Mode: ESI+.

dict(id="F1", precursor_mz=730.5706, charge_state="1+", mzs=np.array([97.1014, 101.0963, 115.0757, 115.1119, 117.0911, 125.0964, 173.1539, 175.1333, 227.1279, 231.1956]), intensities=np.array([8, 11, 5, 63, 44, 7, 100, 8, 8, 9]), assignment=["C7H13+", "C6H13O+", "C6H11O2+", "C7H15O+", "C6H13O2+", "C8H13O+", "C10H21O2+", "C9H19O3+", "C12H19O4+", "C13H27O3+"])
Assignment: Likely formula C37H76O12 ([M+NH4]+, ion C37H80NO12+). Likely class: Organooxygen compounds. Observed at 7.1 min.
Candidates for C37H76O12 [M+NH4]+, with the chance of each: CCCCOCC(C)OCC(C)OCC(C)OCC(C)OCC(C)OCC(C)OCC(C)OCC(C)OCC(C)OCC(C)OCC(C)O (0.38); CCCCOC(C)COC(C)COC(C)COC(C)COC(C)COC(C)COC(C)COC(C)COC(C)COC(C)COC(C)CO (0.13); CCCCOCCCOCCCOCCCOCCCOCCCOCCCOCCCOCCCOCCCOCCCOCCCO (0.03); none of these (0.46)

dict(id="F2", precursor_mz=422.2914, charge_state="1+", mzs=np.array([87.0443, 89.0599, 103.0391, 109.1014, 127.1119, 133.0862, 149.0237, 163.0967, 191.0919, 209.1020]), intensities=np.array([81, 60, 59, 42, 67, 28, 45, 100, 29, 43]), assignment=["C4H7O2+", "", "C4H7O3+", "C8H13+", "C8H15O+", "", "C8H5O3+", "C7H15O4+", "C8H15O5+", ""])
Assignment: Ion formula probably C24H40NO5+. Observed at 7.2 min.

dict(id="F3", precursor_mz=466.3740, charge_state="1+", mzs=np.array([87.0443, 89.0599, 103.0391, 115.0756, 121.0860, 131.0703, 133.0861, 207.1231, 253.1289, 363.3118]), intensities=np.array([67, 74, 52, 100, 16, 15, 43, 21, 19, 19]), assignment=["C4H7O2+", "", "C4H7O3+", "C6H11O2+", "C5H13O3+", "C6H11O3+", "", "C9H19O5+", "C10H21O7+", "C20H43O5+ (loss of C4H9NO2)"])
Assignment: Likely formula C24H48O7 ([M+NH4]+, ion C24H52NO7+). Observed at 7.2 min.

dict(id="F4", precursor_mz=598.4553, charge_state="1+", mzs=np.array([85.1014, 87.0443, 89.0599, 97.1014, 103.0391, 103.0753, 133.0860, 147.0650, 177.1125, 598.4613]), intensities=np.array([18, 21, 54, 7, 100, 10, 20, 8, 7, 8]), assignment=["C6H13+", "C4H7O2+", "C4H9O2+", "C7H13+", "C4H7O3+", "C5H11O2+", "C6H13O3+", "C6H11O4+", "C8H17O4+", ""])
Assignment: Tentatively CCCCCCCCCCCCCCOCCOCCOCCOCCOCCOCCOCCOCC(=O)O or a related isomer (C30H60O10, [M+NH4]+). Observed at 7.2 min.
Candidates for C30H60O10 [M+NH4]+, with the chance of each: CCCCCCCCCCCCCCOCCOCCOCCOCCOCCOCCOCCOCC(=O)O (0.60); none of these (0.40)

dict(id="F5", precursor_mz=672.5403, charge_state="1+", mzs=np.array([85.1014, 87.0443, 89.0599, 97.1014, 99.0440, 121.0650, 125.0963, 133.0860, 197.1172, 215.1281]), intensities=np.array([34, 21, 100, 18, 15, 30, 19, 45, 16, 92]), assignment=["C6H13+", "C4H7O2+", "", "C7H13+", "C5H7O2+", "C8H9O+", "C8H13O+", "", "C11H17O3+", "C11H19O4+"])
Assignment: Ion formula probably C38H74NO8+. This spectrum alone may not be enough to confirm it. Observed at 7.2 min.
Candidates for C38H70O8 [M+NH4]+, with the chance of each: CCCCCCCCCCCCCCCCCCc1ccc(OCCOCCOCCOCCOCCOCCOCCO)cc1 (0.12); none of these (0.88)

dict(id="F6", precursor_mz=628.5041, charge_state="1+", mzs=np.array([85.1014, 87.0443, 89.0599, 97.1014, 117.0911, 133.0861, 177.1124, 215.1282, 285.2793, 611.4738]), intensities=np.array([19, 7, 100, 6, 7, 50, 16, 16, 6, 8]), assignment=["C6H13+", "C4H7O2+", "C4H9O2+", "C7H13+", "C6H13O2+", "C6H13O3+", "C8H17O4+", "C11H19O4+", "C18H37O2+", "C32H67O10+ (loss of NH3)"])
Assignment: Tentatively CCCCCCCCCCCCCCOCCOCCOCCOCCOCCOCCOCCOCCOCCO or a related isomer (C32H66O10, [M+NH4]+). Likely class: Organooxygen compounds. Observed at 7.2 min.
Candidates for C32H66O10 [M+NH4]+, with the chance of each: CCCCCCCCCCCCCCOCCOCCOCCOCCOCCOCCOCCOCCOCCO (0.61); none of these (0.39)

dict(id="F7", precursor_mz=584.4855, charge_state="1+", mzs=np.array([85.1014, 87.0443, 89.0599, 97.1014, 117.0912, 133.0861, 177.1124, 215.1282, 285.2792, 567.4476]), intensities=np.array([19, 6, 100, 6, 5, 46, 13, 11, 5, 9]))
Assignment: Fragments with one fitting formula: 133.0861 C6H13O3+, 117.0912 C6H13O2+, 97.1014 C7H13+, 89.0599 C4H9O2+, 87.0443 C4H7O2+, 85.1014 C6H13+. Possible markers: 133.0861 (polyethylene glycol unit), 89.0599 (polyethylene glycol unit). No confident formula. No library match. Observed at 7.2 min.

dict(id="F8", precursor_mz=584.4771, charge_state="1+", mzs=np.array([85.1014, 87.0443, 89.0599, 97.1014, 117.0912, 133.0861, 177.1124, 215.1281, 285.2793, 567.4474]), intensities=np.array([18, 6, 100, 5, 5, 46, 13, 7, 5, 9]), assignment=["C6H13+", "C4H7O2+", "C4H9O2+", "C7H13+", "C6H13O2+", "C6H13O3+", "C8H17O4+", "C11H19O4+", "C18H37O2+", "C30H63O9+ (loss of NH3)"])
Assignment: Tentatively CCCCCCCCCCCCCCOCCOCCOCCOCCOCCOCCOCCOCCO or a related isomer (C30H62O9, [M+NH4]+). Likely class: Organooxygen compounds. Observed at 7.2 min.
Candidates for C30H62O9 [M+NH4]+, with the chance of each: CCCCCCCCCCCCCCOCCOCCOCCOCCOCCOCCOCCOCCO (0.65); none of these (0.35)

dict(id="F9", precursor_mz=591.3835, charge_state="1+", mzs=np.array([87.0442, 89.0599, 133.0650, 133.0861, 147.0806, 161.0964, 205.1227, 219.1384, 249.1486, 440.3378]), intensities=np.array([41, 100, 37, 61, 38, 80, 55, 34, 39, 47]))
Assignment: Fragments with one fitting formula: 133.0861 C6H13O3+, 89.0599 C4H9O2+, 87.0442 C4H7O2+. Possible markers: 133.0861 (polyethylene glycol unit), 89.0599 (polyethylene glycol unit). No confident formula. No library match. Observed at 7.2 min.

dict(id="F10", precursor_mz=452.3961, charge_state="1+", mzs=np.array([85.1016, 89.0599, 107.0704, 133.0861, 151.0969, 177.1124, 195.1233, 239.1493, 327.0790]), intensities=np.array([5, 100, 2, 58, 7, 9, 4, 54, 7]), assignment=["C6H13+", "", "", "", "C6H15O4+", "", "C8H19O5+", "C10H23O6+", ""])
Assignment: [M+NH4]+ of C24H50O6; probably CCCCCCCCCCCCCCOCCOCCOCCOCCOCCO or a near isomer. Likely class: Organooxygen compounds. Observed at 7.2 min.
Candidates for C24H50O6 [M+NH4]+, with the chance of each: CCCCCCCCCCCCCCOCCOCCOCCOCCOCCO (0.74); none of these (0.26)

dict(id="F11", precursor_mz=408.3693, charge_state="1+", mzs=np.array([85.1014, 87.0442, 89.0599, 107.0703, 131.1068, 133.0860, 195.1229, 257.2475, 315.2903, 391.3426]), intensities=np.array([18, 7, 100, 4, 7, 21, 28, 6, 4, 5]), assignment=["C6H13+", "C4H7O2+", "", "C4H11O3+", "C7H15O2+", "", "C8H19O5+", "", "C19H39O3+ (loss of C3H11NO2)", "C22H47O5+ (loss of NH3)"])
Assignment: Tentatively 2-[2-[2-(2-tetradecoxyethoxy)ethoxy]ethoxy]ethanol, CCCCCCCCCCCCCCOCCOCCOCCOCCO or a related isomer (C22H46O5, [M+NH4]+). Likely class: Organooxygen compounds. Observed at 7.3 min.
Candidates for C22H46O5 [M+NH4]+, with the chance of each: 2-[2-[2-(2-tetradecoxyethoxy)ethoxy]ethoxy]ethanol, CCCCCCCCCCCCCCOCCOCCOCCOCCO (0.62); none of these (0.38)

dict(id="F12", precursor_mz=540.4486, charge_state="1+", mzs=np.array([85.1014, 87.0443, 89.0599, 97.1014, 117.0911, 133.0861, 177.1124, 285.2792, 327.2015, 523.4211]), intensities=np.array([20, 4, 100, 5, 4, 44, 12, 5, 7, 12]), assignment=["C6H13+", "C4H7O2+", "", "C7H13+", "", "", "", "C18H37O2+", "C14H31O8+", "C28H59O8+ (loss of NH3)"])
Assignment: Tentatively CCCCCCCCCCCCCCOCCOCCOCCOCCOCCOCCOCCO or a related isomer (C28H58O8, [M+NH4]+). Likely class: Organooxygen compounds. Observed at 7.3 min.
Candidates for C28H58O8 [M+NH4]+, with the chance of each: CCCCCCCCCCCCCCOCCOCCOCCOCCOCCOCCOCCO (0.53); none of these (0.47)

dict(id="F13", precursor_mz=496.4218, charge_state="1+", mzs=np.array([83.0858, 85.1014, 89.0599, 97.1013, 117.0912, 133.0861, 177.1124, 283.1755, 285.2788, 479.3948]), intensities=np.array([4, 18, 100, 5, 3, 42, 12, 10, 6, 20]), assignment=["", "C6H13+", "", "C7H13+", "", "", "", "C12H27O7+", "", "C26H55O7+ (loss of NH3)"])
Assignment: Tentatively 3,6,9,12,15,18-Hexaoxadotriacontan-1-ol, CCCCCCCCCCCCCCOCCOCCOCCOCCOCCOCCO or a related isomer (C26H54O7, [M+NH4]+). Likely class: Organooxygen compounds. Observed at 7.3 min.
Candidates for C26H54O7 [M+NH4]+, with the chance of each: 3,6,9,12,15,18-Hexaoxadotriacontan-1-ol, CCCCCCCCCCCCCCOCCOCCOCCOCCOCCOCCO (0.59); none of these (0.41)

dict(id="F14", precursor_mz=422.3472, charge_state="1+", mzs=np.array([77.0600, 85.1014, 87.0443, 89.0599, 103.0391, 103.0754, 147.1020, 163.0968, 209.1025, 387.3133]), intensities=np.array([3, 9, 100, 17, 22, 9, 5, 13, 3, 3]), assignment=["", "C6H13+", "C4H7O2+", "", "C4H7O3+", "C5H11O2+", "C7H15O3+", "C7H15O4+", "", ""])
Assignment: Likely formula C22H44O6 ([M+NH4]+, ion C22H48NO6+). Observed at 7.3 min.
Candidates for C22H44O6 [M+NH4]+, with the chance of each: 2-[2-[2-(2-dodecoxyethoxy)ethoxy]ethoxy]ethyl acetate, CCCCCCCCCCCCOCCOCCOCCOCCOC(C)=O (0.23); methyl 3-[2-[2-(2-dodecoxyethoxy)ethoxy]ethoxy]propanoate, CCCCCCCCCCCCOCCOCCOCCOCCC(=O)OC (0.14); none of these (0.63)

dict(id="F15", precursor_mz=558.3999, charge_state="1+", mzs=np.array([85.1015, 87.0443, 89.0598, 93.0700, 101.0599, 121.0650, 165.0910, 261.2226, 305.2480, 558.3981]), intensities=np.array([5, 100, 4, 3, 59, 6, 4, 4, 3, 11]), assignment=["C6H13+", "C4H7O2+", "", "", "C5H9O2+", "C8H9O+", "", "C18H29O+", "", "C30H56NO8+ precursor"])
Assignment: Ion formula probably C30H56NO8+. This ion alone may not settle the call. Observed at 7.3 min.

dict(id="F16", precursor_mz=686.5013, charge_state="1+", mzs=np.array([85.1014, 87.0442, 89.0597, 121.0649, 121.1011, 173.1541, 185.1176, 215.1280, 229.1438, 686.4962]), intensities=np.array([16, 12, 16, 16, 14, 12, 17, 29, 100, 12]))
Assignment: Ranked ion formulas (unconfirmed): C41H68NO7+ (score 0.75, explains 100%). Top candidate: [M+H]+ of C41H67NO7. Assuming C41H68NO7+: fragment formulas: 229.1438 C12H21O4+, 215.1280 C11H19O4+, 185.1176 C10H17O3+, 173.1541 C10H21O2+, 121.1011 C9H13+, 121.0649 C8H9O+, 87.0442 C4H7O2+, 85.1014 C6H13+. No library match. Observed at 7.3 min.

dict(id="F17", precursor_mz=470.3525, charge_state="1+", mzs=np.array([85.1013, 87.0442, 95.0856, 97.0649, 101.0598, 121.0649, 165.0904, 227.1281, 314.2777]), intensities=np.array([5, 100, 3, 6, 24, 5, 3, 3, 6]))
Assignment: Fragments with one fitting formula: 121.0649 C8H9O+, 101.0598 C5H9O2+, 97.0649 C6H9O+, 87.0442 C4H7O2+. No confident formula. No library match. Observed at 7.3 min.

dict(id="F18", precursor_mz=435.3693, charge_state="1+", mzs=np.array([83.0857, 85.1014, 87.0443, 89.0599, 97.1015, 133.0861, 149.0238, 177.1123, 239.1492, 435.3746]), intensities=np.array([4, 20, 3, 100, 4, 34, 3, 5, 7, 3]), assignment=["C6H11+", "C6H13+", "", "", "C7H13+", "", "", "", "C10H23O6+ (loss of C14H28)", ""])
Assignment: Tentatively CCCCCCCCCCCCCCOCCOCCOCCOCCOCCO or a related isomer (C24H50O6, [M+H]+). Likely class: Organooxygen compounds. Observed at 7.3 min.
Candidates for C24H50O6 [M+H]+, with the chance of each: CCCCCCCCCCCCCCOCCOCCOCCOCCOCCO (0.57); none of these (0.43)

dict(id="F19", precursor_mz=427.2476, charge_state="1+", mzs=np.array([81.0701, 87.0443, 109.0650, 127.1119, 171.0054, 189.0160, 301.1414, 315.1206, 381.3154, 427.2469]), intensities=np.array([4, 5, 3, 14, 12, 28, 84, 3, 2, 100]), assignment=["C6H9+", "C4H7O2+", "", "C8H15O+", "", "C8H6NaO4+", "C16H22NaO4+ (loss of C8H14O)", "", "", "C24H36NaO5+ precursor"])
Assignment: Likely formula C24H36O5 ([M+Na]+, ion C24H36NaO5+). Likely class: Benzene and substituted derivatives. Observed at 7.3 min.
Candidates for C24H36O5 [M+Na]+, with the chance of each: 2-O-octanoyl 1-O-octyl benzene-1,2-dicarboxylate, CCCCCCCCOC(=O)c1ccccc1C(=O)OC(=O)CCCCCCC (0.11); CCCCC(CC)COC(=O)c1ccccc1C(=O)OCC(CC)CCC(C)=O (in silico) (0.06); none of these (0.83)

dict(id="F20", precursor_mz=788.6118, charge_state="1+", mzs=np.array([89.0599, 97.1013, 101.0963, 115.0758, 115.1119, 117.0912, 173.1539, 175.1331, 184.0734, 231.1958]), intensities=np.array([7, 6, 10, 5, 61, 49, 100, 8, 6, 9]), assignment=["C4H9O2+", "C7H13+", "C6H13O+", "C6H11O2+", "C7H15O+", "C6H13O2+", "C10H21O2+", "C9H19O3+", "", "C13H27O3+"])
Assignment: Likely formula C40H82O13 ([M+NH4]+, ion C40H86NO13+). Likely class: Organooxygen compounds. Observed at 7.3 min.
Candidates for C40H82O13 [M+NH4]+, with the chance of each: CCCCOCC(C)OCC(C)OCC(C)OCC(C)OCC(C)OCC(C)OCC(C)OCC(C)OCC(C)OCC(C)OCC(C)OCC(C)O (0.49); CCCCOC(C)COC(C)COC(C)COC(C)COC(C)COC(C)COC(C)COC(C)COC(C)COC(C)COC(C)COC(C)CO (0.15); none of these (0.36)

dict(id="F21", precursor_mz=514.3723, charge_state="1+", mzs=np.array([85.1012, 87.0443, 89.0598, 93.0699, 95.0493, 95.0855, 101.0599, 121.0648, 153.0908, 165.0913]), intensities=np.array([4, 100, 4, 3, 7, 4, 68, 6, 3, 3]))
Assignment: Fragments with one fitting formula: 121.0648 C8H9O+, 101.0599 C5H9O2+, 95.0493 C6H7O+, 87.0443 C4H7O2+. Ranked ion formulas (unconfirmed): C28H52NO7+ (score 0.29, explains 100%). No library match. Observed at 7.3 min.

dict(id="F22", precursor_mz=364.3426, charge_state="1+", mzs=np.array([85.1014, 89.0599, 107.0707, 133.0863, 151.0967, 157.9837, 218.9073, 285.2765, 347.3170]), intensities=np.array([19, 100, 3, 20, 45, 2, 2, 2, 15]), assignment=["C6H13+", "", "", "", "C6H15O4+", "", "", "", "C20H43O4+ (loss of NH3)"])
Assignment: Tentatively 2-[2-(2-tetradecoxyethoxy)ethoxy]ethanol, CCCCCCCCCCCCCCOCCOCCOCCO or a related isomer (C20H42O4, [M+NH4]+). Likely class: Organooxygen compounds. Observed at 7.3 min.
Candidates for C20H42O4 [M+NH4]+, with the chance of each: 2-[2-(2-tetradecoxyethoxy)ethoxy]ethanol, CCCCCCCCCCCCCCOCCOCCOCCO (0.61); none of these (0.39)

dict(id="F23", precursor_mz=554.4672, charge_state="1+", mzs=np.array([85.1014, 87.0443, 89.0599, 97.1013, 131.1066, 133.0862, 177.1125, 185.1177, 257.2479, 301.2736]), intensities=np.array([39, 12, 100, 9, 13, 7, 10, 10, 22, 5]), assignment=["C6H13+", "C4H7O2+", "", "C7H13+", "C7H15O2+", "", "", "C10H17O3+", "C16H33O2+", "C18H37O3+"])
Assignment: Likely formula C29H60O8 ([M+NH4]+, ion C29H64NO8+). Likely class: Organooxygen compounds. Observed at 7.4 min.
Candidates for C29H60O8 [M+NH4]+, with the chance of each: CCCCCCCCCCCCOCCOCCOCCOCCOCCOCCOCCOC(C)C (0.30); CCCCCCCCCCCCOCCOCCOCCOCCOCCOCCOCCOCCC (in silico) (0.06); none of these (0.64)

dict(id="F24", precursor_mz=700.5215, charge_state="1+", mzs=np.array([87.0443, 89.0598, 93.0700, 107.0855, 109.1014, 111.0806, 115.1120, 117.0912, 173.1540, 227.1281]), intensities=np.array([66, 23, 37, 21, 26, 34, 63, 30, 100, 22]), assignment=["C4H7O2+", "C4H9O2+", "C7H9+", "C8H11+", "C8H13+", "C7H11O+", "C7H15O+", "C6H13O2+", "C10H21O2+", "C12H19O4+"])
Assignment: Likely formula C35H70O12 ([M+NH4]+, ion C35H74NO12+). A better scan would help confirm this. Observed at 7.4 min.

dict(id="F25", precursor_mz=572.4143, charge_state="1+", mzs=np.array([87.0443, 89.0600, 101.0599, 115.0756, 121.0650, 129.0911, 133.0861, 291.2321, 315.1805, 572.4120]), intensities=np.array([19, 16, 36, 75, 17, 100, 9, 11, 11, 30]), assignment=["C4H7O2+", "", "C5H9O2+", "C6H11O2+", "C8H9O+", "C7H13O2+", "", "C19H31O2+", "C16H27O6+", "C31H58NO8+ precursor"])
Assignment: Ion formula probably C31H58NO8+. A better scan would help confirm this. Observed at 7.4 min.

dict(id="F26", precursor_mz=510.4397, charge_state="1+", mzs=np.array([85.1014, 87.0443, 89.0599, 97.1014, 99.1169, 111.1173, 117.0906, 133.0864, 213.2215, 301.2739]), intensities=np.array([100, 15, 79, 25, 17, 16, 15, 17, 11, 31]), assignment=["C6H13+", "C4H7O2+", "", "C7H13+", "C7H15+", "C8H15+", "C6H13O2+", "", "C14H29O+", ""])
Assignment: Tentatively CCCCCCCCCCCCCCCOCCOCCOCCOCCOCCOCCO or a related isomer (C27H56O7, [M+NH4]+). Observed at 7.5 min.

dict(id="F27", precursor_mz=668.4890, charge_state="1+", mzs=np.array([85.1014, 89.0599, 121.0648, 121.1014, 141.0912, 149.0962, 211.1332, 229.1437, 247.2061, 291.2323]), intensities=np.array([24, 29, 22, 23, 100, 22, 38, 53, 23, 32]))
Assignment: Fragments with one fitting formula: 149.0962 C10H13O+, 141.0912 C8H13O2+, 121.1014 C9H13+, 121.0648 C8H9O+, 89.0599 C4H9O2+, 85.1014 C6H13+. Possible markers: 89.0599 (polyethylene glycol unit). No confident formula. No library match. Observed at 7.5 min.

dict(id="F28", precursor_mz=590.4273, charge_state="1+", mzs=np.array([111.0443, 125.0963, 129.0548, 189.1125, 221.0814, 249.1125, 277.1072, 295.1183, 299.1494, 555.3889]), intensities=np.array([100, 45, 34, 45, 75, 54, 83, 45, 60, 34]), assignment=["C6H7O2+", "C8H13O+", "C6H9O3+", "C9H17O4+", "C12H13O4+", "C14H17O4+", "C15H17O5+", "C15H19O6+", "C15H23O6+", "C31H55O8+ (loss of H2O + NH3)"])
Assignment: Likely formula C31H56O9 ([M+NH4]+, ion C31H60NO9+). Observed at 7.5 min.

dict(id="F29", precursor_mz=325.2744, charge_state="1+", mzs=np.array([81.0702, 93.0700, 95.0857, 109.1013, 121.1013, 123.1170, 127.1120, 135.1170, 169.1226, 279.2324]), intensities=np.array([99, 29, 100, 65, 31, 29, 30, 28, 60, 75]), assignment=["C6H9+", "C7H9+", "C7H11+", "C8H13+", "C9H13+", "C9H15+", "C8H15O+ (loss of C12H22O2)", "C10H15+ (loss of C10H22O3)", "C10H17O2+ (loss of C10H20O)", "C18H31O2+ (loss of C2H6O)"])
Assignment: Likely formula C20H36O3 ([M+H]+, ion C20H37O3+). Observed at 7.5 min.

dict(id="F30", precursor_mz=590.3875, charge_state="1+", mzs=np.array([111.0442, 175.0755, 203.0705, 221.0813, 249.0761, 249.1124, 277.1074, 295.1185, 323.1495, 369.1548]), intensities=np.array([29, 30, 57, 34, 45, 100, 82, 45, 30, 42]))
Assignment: Fragments with one fitting formula: 111.0442 C6H7O2+. No confident formula. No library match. Observed at 7.5 min.

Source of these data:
Species named by the depositors: Homo sapiens
Mass spectrometer: Q Exactive
Preparation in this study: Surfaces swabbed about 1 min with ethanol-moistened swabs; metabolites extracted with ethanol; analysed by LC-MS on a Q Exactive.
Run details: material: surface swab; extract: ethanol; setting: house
Title: Homechem LCMS data
MassIVE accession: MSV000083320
